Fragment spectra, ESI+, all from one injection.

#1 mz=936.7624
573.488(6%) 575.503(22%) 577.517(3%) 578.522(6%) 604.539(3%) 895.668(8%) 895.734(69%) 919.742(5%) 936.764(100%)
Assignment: Best ion formula, uncertain: C57H103NNaO7+. Another ion of the same compound would help confirm this. Retention time: 9.6 min.

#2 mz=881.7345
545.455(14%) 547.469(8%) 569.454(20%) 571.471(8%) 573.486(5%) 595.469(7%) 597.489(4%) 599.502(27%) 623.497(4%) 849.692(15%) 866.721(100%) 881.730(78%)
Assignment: Composition C55H97N2O6+; not identified further. Another ion of the same compound would help confirm this. Retention time: 9.7 min.

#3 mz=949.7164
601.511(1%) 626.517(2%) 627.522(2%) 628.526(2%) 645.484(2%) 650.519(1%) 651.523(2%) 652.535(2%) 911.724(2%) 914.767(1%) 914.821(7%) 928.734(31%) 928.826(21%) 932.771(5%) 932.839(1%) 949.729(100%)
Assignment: Best ion formula, uncertain: C61H96NaO6+. What was isolated is the M+2 isotope of that ion. Retention time: 10.1 min.

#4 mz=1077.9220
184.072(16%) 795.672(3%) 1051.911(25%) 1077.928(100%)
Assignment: Tentatively the lipid SM 60:4;O3 (C65H125N2O7P, [M+H]+). Retention time: 10.2 min.
Peak formulas, by exact mass: 1077.928 C65H126N2O7P+ precursor; 1051.911 C63H124N2O7P+; 795.672 C47H92N2O5P+; 184.072 C5H15NO4P+

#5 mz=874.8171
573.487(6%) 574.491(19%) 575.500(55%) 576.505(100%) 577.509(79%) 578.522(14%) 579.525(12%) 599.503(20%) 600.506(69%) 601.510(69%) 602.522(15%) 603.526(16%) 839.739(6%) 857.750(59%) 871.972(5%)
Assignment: Best ion formula, uncertain: C56H108NO5+. Retention time: 10.3 min.

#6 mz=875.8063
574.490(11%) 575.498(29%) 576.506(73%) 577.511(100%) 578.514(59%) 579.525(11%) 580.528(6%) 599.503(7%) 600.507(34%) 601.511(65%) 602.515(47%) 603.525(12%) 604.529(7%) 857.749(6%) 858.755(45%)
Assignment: Best ion formula, uncertain: C56H107O6+. Another ion of the same compound would help confirm this. Retention time: 10.3 min.

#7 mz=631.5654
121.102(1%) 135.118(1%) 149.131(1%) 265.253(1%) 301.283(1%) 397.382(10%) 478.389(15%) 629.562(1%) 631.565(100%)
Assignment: Best ion formula, uncertain: C41H75O4+. Retention time: 10.9 min.

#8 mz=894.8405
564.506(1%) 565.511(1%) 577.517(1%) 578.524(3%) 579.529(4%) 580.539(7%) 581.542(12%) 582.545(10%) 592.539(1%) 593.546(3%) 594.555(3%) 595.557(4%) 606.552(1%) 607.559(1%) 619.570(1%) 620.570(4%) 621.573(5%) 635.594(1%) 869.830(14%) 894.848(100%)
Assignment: Best ion formula, uncertain: C56H110NO6+. What was isolated is the M+2 isotope of that ion. Retention time: 11.0 min.

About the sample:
Organism or sample type: Mus musculus
Study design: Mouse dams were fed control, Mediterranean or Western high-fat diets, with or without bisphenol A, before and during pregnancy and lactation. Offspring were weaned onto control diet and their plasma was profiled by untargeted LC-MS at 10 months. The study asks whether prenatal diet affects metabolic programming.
Run details: material: plasma; treatment: maternal control diet, no BPA; time: 10 months
Data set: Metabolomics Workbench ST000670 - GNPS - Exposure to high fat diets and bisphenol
